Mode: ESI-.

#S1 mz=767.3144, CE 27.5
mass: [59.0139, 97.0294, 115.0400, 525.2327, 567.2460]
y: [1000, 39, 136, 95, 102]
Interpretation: Small ions: 115.0400 C5H7O3-, 59.0139 C2H3O2-. No formula scored well. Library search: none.

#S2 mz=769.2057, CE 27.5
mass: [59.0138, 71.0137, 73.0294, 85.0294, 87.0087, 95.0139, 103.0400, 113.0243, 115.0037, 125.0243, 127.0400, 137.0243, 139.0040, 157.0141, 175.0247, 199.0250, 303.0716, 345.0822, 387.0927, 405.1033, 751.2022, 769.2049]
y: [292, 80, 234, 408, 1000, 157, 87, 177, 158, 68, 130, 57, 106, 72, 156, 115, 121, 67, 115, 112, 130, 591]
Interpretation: Small ions: 127.0400 C6H7O3-, 125.0243 C6H5O3-, 115.0037 C4H3O4-, 113.0243 C5H5O3-, 103.0400 C4H7O3-, 95.0139 C5H3O2-, 87.0087 C3H3O3-, 85.0294 C4H5O2-, 73.0294 C3H5O2-, 71.0137 C3H3O2-, 59.0138 C2H3O2-. No formula scored well. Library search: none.

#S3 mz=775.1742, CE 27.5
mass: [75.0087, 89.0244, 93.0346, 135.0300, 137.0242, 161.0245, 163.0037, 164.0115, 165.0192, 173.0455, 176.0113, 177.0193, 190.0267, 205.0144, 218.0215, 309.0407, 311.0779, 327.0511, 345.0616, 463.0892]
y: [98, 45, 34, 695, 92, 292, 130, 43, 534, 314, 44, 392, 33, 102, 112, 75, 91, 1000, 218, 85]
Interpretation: Small ions: 173.0455 C7H9O5-, 137.0242 C7H5O3-, 75.0087 C2H3O3-. No formula scored well. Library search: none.

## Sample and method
Source given for the study: Taxus wallichiana var. chinensis
MS platform: Q Exactive
Data set: Reference metabolome of Taxus wallichiana var. chinensis, several tissues, redundant spectra removed
